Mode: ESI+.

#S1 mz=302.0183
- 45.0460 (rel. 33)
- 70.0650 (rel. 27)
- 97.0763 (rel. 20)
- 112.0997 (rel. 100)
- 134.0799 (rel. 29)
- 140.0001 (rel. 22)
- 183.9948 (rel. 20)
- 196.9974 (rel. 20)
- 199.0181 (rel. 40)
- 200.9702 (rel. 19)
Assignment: Fragments with one fitting formula: 134.0799 C5H12NO3+, 97.0763 C5H9N2+, 70.0650 C4H8N+. Observed at 44.6 min.

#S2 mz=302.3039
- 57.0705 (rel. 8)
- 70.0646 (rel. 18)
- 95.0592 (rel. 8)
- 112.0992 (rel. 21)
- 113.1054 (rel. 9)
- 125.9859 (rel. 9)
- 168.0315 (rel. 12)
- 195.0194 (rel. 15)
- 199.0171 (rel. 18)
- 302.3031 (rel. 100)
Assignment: Ion formula probably C18H40NO2+. Observed at 44.7 min.

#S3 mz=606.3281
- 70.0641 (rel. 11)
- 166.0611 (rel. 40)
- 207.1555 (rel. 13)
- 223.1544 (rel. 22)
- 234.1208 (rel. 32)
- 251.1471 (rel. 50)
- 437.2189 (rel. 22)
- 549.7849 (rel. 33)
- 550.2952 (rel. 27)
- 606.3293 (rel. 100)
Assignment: Fragments with one fitting formula: 70.0641 C4H8N+. Observed at 44.9 min.

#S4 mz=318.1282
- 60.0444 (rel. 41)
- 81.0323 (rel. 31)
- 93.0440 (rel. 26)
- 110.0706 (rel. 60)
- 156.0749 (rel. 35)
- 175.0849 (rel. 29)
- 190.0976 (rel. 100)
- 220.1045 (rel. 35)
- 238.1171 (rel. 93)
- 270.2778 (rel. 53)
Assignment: C12H20N3O7+; most likely C12H19N3O7 as [M+H]+. No structure assigned. This scan alone may not settle the call. Observed at 44.9 min.
Chance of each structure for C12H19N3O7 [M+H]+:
  <small>D</small>-Fructose-<small>L</small>-histidine, O=C(O)C(Cc1cnc[nH]1)NCC(=O)C(O)C(O)C(O)CO, p=0.12
  something else, p=0.88
Annotated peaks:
  60.0444: C2H6NO+
  93.0440: C5H5N2+
  110.0706: C5H8N3+
  190.0976: C10H12N3O+ (loss of C2H8O6)
  238.1171: C11H16N3O3+ (loss of CH4O4)

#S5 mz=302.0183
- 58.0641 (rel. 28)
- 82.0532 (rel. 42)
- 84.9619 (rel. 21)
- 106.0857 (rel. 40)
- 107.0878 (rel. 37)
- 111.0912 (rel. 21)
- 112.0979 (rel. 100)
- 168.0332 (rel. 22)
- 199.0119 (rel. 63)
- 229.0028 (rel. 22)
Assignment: Fragments with one fitting formula: 58.0641 C3H8N+. Observed at 45.9 min.

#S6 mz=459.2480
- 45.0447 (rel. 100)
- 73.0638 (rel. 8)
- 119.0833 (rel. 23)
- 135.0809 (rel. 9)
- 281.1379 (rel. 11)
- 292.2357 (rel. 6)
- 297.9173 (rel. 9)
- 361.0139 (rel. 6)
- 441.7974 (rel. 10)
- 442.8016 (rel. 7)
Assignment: Fragments with one fitting formula: 135.0809 C9H11O+. Observed at 46.0 min.

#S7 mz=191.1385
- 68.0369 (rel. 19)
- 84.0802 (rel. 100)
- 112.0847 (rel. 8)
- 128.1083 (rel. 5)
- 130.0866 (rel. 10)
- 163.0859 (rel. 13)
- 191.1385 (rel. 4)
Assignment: Ion formula probably C8H19N2O3+. Observed at 46.4 min.
Annotated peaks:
  84.0802: C5H10N+ (loss of C3H9NO3)
  130.0866: C6H12NO2+ (loss of C2H7NO)
  191.1385: C8H19N2O3+ precursor

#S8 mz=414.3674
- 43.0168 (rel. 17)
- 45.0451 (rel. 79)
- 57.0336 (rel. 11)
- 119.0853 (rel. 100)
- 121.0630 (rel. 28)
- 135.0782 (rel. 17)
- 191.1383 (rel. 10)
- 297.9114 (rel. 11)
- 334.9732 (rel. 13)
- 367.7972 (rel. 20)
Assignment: Fragments with one fitting formula: 119.0853 C9H11+, 57.0336 C3H5O+, 43.0168 C2H3O+. Formula candidates: C23H48N3O3+, score 0.32. Observed at 46.6 min.

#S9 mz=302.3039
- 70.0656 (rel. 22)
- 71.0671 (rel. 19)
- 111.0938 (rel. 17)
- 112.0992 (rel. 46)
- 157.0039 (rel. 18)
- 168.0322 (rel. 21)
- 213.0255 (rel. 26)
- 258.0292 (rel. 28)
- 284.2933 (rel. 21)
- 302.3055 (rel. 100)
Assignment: Ion formula probably C18H40NO2+. Much of the strong signal is not assigned to this ion. Observed at 47.0 min.

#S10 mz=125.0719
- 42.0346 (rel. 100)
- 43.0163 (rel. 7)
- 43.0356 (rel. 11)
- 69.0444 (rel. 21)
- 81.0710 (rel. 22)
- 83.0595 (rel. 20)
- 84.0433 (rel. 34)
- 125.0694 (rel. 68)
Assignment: Fragments with one fitting formula: 69.0444 C3H5N2+, 42.0346 C2H4N+. Observed at 47.1 min.

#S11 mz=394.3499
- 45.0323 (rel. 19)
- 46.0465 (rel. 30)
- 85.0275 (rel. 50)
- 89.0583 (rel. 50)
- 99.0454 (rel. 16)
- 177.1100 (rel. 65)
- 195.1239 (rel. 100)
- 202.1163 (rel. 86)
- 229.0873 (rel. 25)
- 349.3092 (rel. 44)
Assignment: Ion formula probably C21H48NO5+. This scan alone may not settle the call. Observed at 47.2 min.

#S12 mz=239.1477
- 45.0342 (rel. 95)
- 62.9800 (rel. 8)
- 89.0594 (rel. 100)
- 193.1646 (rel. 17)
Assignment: Tentatively pentaethylene glycol, OCCOCCOCCOCCOCCO (C10H22O6, [M+H]+). Likely class: Organooxygen compounds. This scan alone may not settle the call. Observed at 47.3 min.
Chance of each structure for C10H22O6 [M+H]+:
  pentaethylene glycol, OCCOCCOCCOCCOCCO, p=0.61
  something else, p=0.39
Annotated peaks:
  45.0342: C2H5O+ (loss of C8H18O5)
  89.0594: C4H9O2+ (loss of C6H14O4)

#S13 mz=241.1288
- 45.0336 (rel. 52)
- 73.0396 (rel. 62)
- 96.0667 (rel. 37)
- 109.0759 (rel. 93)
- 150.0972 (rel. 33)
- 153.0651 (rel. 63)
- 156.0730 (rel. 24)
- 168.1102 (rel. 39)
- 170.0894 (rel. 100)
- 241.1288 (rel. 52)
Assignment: Ion formula C10H17N4O3+; adduct and structure open. Observed at 47.8 min.

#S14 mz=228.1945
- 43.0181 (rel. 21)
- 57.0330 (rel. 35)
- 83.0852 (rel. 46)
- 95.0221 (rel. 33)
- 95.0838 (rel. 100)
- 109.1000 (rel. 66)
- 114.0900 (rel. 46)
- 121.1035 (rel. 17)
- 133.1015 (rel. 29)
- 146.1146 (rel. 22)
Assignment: Ion formula probably C13H26NO2+. Observed at 48.7 min.
Annotated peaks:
  43.0181: C2H3O+ (loss of C11H23NO)
  57.0330: C3H5O+ (loss of C10H21NO)
  83.0852: C6H11+ (loss of C7H15NO2)
  109.1000: C8H13+ (loss of C5H13NO2)
  114.0900: C6H12NO+ (loss of C7H14O)
  133.1015: C10H13+ (loss of C3H13NO2)

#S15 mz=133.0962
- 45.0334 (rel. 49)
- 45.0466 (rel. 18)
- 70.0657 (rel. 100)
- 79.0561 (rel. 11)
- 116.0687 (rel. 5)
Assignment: C5H13N2O2+; most likely C5H12N2O2 as [M+H]+. No structure assigned. Likely class: Carboxylic acids and derivatives. Observed at 48.9 min.
Chance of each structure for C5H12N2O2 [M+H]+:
  Ornithine, NCCCC(N)C(=O)O, p=0.22
  2-(1-aminoethylamino)propanoic acid, CC(N)NC(C)C(=O)O, p=0.12
  2-(2-aminoethylamino)propanoic acid, CC(NCCN)C(=O)O, p=0.03
  something else, p=0.63
Annotated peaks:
  45.0334: C2H5O+ (loss of C3H8N2O)
  70.0657: C4H8N+ (loss of CH5NO2)

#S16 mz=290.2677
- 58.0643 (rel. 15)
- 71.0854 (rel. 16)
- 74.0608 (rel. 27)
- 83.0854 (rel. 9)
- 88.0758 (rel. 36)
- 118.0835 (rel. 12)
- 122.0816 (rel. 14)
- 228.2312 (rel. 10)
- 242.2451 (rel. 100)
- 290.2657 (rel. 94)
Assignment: Fragments with one fitting formula: 122.0816 C4H12NO3+, 88.0758 C4H10NO+, 83.0854 C6H11+, 74.0608 C3H8NO+, 71.0854 C5H11+, 58.0643 C3H8N+. Observed at 49.7 min.

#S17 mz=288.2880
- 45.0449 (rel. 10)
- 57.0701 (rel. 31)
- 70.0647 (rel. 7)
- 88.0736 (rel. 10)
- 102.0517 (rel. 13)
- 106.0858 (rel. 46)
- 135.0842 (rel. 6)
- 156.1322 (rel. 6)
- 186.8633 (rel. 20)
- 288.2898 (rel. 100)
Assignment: Ion formula C17H38NO2+; adduct and structure open. Observed at 49.8 min.
Chance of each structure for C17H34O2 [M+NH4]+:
  Methyl hexadecanoate, CCCCCCCCCCCCCCCC(=O)OC, p=0.29
  FA 17:0, CCCCCCCCCCCCCCCCC(=O)O, p=0.09
  something else, p=0.62
Annotated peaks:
  57.0701: C4H9+
  70.0647: C4H8N+
  106.0858: C4H12NO2+ (loss of C13H26)
  288.2898: C17H38NO2+ precursor

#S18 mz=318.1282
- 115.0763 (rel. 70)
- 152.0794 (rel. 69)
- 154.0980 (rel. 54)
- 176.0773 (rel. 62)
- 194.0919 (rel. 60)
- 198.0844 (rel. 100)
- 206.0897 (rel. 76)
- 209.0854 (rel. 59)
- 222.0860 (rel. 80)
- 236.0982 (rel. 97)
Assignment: Ion formula probably C12H20N3O7+. This scan alone may not settle the call. Observed at 49.9 min.
Annotated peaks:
  115.0763: C6H11O2+
  154.0980: C7H12N3O+ (loss of C5H8O6)
  194.0919: C9H12N3O2+ (loss of C3H8O5)
  222.0860: C10H12N3O3+ (loss of C2H8O4)

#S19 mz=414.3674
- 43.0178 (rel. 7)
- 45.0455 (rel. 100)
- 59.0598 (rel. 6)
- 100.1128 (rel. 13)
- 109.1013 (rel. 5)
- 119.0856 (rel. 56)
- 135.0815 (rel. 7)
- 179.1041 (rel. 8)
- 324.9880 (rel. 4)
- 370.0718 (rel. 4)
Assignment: Fragments with one fitting formula: 119.0856 C9H11+, 109.1013 C8H13+, 100.1128 C6H14N+, 59.0598 C2H7N2+, 43.0178 C2H3O+. Formula candidates: C23H48N3O3+, score 0.45. Observed at 50.0 min.

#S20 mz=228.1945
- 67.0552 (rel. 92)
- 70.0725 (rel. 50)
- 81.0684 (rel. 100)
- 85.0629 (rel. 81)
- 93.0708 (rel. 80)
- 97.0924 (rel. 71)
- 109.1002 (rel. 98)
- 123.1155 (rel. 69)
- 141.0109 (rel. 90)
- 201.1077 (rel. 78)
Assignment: Ion formula probably C13H26NO2+. Much of the strong signal is not assigned to this ion. Observed at 50.0 min.

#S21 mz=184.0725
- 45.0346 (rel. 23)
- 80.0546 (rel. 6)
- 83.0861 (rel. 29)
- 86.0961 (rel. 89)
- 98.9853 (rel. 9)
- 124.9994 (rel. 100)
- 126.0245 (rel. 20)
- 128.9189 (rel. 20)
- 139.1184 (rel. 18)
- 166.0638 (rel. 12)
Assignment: [M]+ of C5H15NO4P, probably Phosphocholine, C[N+](C)(C)CCOP(=O)([O-])O. This scan alone may not settle the call. Observed at 50.0 min.
Chance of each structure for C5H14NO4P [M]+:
  Phosphocholine, C[N+](C)(C)CCOP(=O)([O-])O, p=0.88
  something else, p=0.12
Annotated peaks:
  45.0346: C2H5O+ (loss of C3H10NO3P)
  86.0961: C5H12N+ (loss of H3PO4)
  124.9994: C2H6O4P+ (loss of C3H9N)

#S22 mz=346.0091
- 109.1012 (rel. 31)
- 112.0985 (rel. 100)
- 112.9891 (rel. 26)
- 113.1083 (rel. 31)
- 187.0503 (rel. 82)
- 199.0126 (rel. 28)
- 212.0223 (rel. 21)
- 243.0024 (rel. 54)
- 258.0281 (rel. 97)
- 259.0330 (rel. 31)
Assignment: Fragments with one fitting formula: 113.1083 C6H13N2+, 109.1012 C8H13+. Observed at 50.4 min.

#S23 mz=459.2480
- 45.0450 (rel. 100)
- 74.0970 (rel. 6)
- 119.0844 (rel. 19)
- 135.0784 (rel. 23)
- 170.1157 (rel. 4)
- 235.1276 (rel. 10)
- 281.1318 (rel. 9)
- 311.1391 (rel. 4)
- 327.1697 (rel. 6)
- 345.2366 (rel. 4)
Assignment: Ion formula probably C21H41NaO7P+. This ion alone may not settle the call. Much of the strong signal is not assigned to this ion. Observed at 50.9 min.

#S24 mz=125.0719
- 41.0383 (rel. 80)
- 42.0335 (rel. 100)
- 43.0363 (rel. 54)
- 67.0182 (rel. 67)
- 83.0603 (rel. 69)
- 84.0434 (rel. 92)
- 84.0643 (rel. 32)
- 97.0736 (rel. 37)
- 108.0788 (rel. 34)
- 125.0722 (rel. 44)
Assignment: Fragments with one fitting formula: 83.0603 C4H7N2+, 67.0182 C4H3O+, 42.0335 C2H4N+, 41.0383 C3H5+. Observed at 51.1 min.

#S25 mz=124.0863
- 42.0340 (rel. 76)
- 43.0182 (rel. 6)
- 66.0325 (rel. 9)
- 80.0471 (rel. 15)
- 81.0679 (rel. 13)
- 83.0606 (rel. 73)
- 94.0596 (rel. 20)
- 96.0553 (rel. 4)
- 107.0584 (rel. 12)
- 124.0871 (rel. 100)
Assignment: Ion formula C6H10N3+; adduct and structure open. This scan alone may not settle the call. Observed at 51.3 min.
Annotated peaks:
  42.0340: C2H4N+ (loss of C4H6N2)
  83.0606: C4H7N2+ (loss of C2H3N)
  96.0553: C4H6N3+ (loss of C2H4)
  124.0871: C6H10N3+ precursor

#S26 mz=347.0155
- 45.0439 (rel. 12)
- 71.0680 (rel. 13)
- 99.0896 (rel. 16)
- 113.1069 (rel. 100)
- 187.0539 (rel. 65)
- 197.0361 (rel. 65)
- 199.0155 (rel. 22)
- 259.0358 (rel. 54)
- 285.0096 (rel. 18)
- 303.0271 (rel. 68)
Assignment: Losses from the precursor: CO2 to 303.0271. Fragments with one fitting formula: 113.1069 C6H13N2+. Formula candidates: C9H14N2NaO7P2+, score 0.09. Observed at 51.4 min.

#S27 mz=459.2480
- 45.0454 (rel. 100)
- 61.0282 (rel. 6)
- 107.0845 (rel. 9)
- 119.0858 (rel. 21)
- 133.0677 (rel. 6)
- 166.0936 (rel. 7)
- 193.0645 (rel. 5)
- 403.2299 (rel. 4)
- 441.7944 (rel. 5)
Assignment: Fragments with one fitting formula: 119.0858 C9H11+, 61.0282 C2H5O2+. Observed at 51.4 min.

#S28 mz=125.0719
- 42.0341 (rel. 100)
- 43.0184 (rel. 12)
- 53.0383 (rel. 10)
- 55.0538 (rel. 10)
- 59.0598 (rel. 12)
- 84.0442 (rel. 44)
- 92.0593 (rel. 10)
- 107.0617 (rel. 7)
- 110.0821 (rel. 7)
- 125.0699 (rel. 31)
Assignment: Fragments with one fitting formula: 84.0442 C4H6NO+, 59.0598 C2H7N2+, 55.0538 C4H7+, 53.0383 C4H5+, 43.0184 C2H3O+, 42.0341 C2H4N+. Observed at 52.0 min.

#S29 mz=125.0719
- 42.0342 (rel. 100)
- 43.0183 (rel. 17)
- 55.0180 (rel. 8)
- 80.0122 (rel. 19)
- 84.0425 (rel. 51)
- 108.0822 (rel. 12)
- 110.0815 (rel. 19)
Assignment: Fragments with one fitting formula: 55.0180 C3H3O+, 43.0183 C2H3O+, 42.0342 C2H4N+. Observed at 52.6 min.

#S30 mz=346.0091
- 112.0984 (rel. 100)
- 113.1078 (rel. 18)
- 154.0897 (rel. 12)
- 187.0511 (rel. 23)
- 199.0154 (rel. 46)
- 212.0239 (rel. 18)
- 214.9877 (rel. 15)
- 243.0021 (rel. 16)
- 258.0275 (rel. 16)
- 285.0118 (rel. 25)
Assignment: Fragments with one fitting formula: 113.1078 C6H13N2+. Observed at 53.1 min.

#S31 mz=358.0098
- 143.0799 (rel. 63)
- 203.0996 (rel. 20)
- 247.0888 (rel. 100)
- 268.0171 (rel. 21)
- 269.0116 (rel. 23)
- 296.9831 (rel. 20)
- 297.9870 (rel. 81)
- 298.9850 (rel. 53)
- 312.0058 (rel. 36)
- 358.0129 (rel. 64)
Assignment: Losses from the precursor: CH2O2 to 312.0058. Observed at 53.6 min.

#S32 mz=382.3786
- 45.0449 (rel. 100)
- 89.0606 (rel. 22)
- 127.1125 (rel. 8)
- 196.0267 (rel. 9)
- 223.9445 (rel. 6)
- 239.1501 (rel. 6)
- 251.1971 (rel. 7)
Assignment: Fragments with one fitting formula: 127.1125 C8H15O+, 89.0606 C4H9O2+. Formula candidates: C23H48N3O+, score 0.28. Observed at 53.6 min.

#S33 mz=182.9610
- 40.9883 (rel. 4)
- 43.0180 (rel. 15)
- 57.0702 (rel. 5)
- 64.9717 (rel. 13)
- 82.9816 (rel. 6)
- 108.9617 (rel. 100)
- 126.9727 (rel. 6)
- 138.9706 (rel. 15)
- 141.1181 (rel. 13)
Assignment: Likely inorganic or metal-containing ion. Observed at 54.0 min.

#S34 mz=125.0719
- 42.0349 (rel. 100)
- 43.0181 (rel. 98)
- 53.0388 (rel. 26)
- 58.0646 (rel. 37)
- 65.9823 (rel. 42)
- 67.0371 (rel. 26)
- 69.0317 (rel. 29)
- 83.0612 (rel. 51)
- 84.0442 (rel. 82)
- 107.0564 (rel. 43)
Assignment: Losses from the precursor: C2H2O to 83.0612. Fragments with one fitting formula: 84.0442 C4H6NO+, 83.0612 C4H7N2+, 58.0646 C3H8N+, 53.0388 C4H5+, 43.0181 C2H3O+, 42.0349 C2H4N+. Observed at 54.1 min.

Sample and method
Source: Homo sapiens
Instrument: 6545 Q-TOF LC/MS
This injection: dose: 12 uL injection
Study: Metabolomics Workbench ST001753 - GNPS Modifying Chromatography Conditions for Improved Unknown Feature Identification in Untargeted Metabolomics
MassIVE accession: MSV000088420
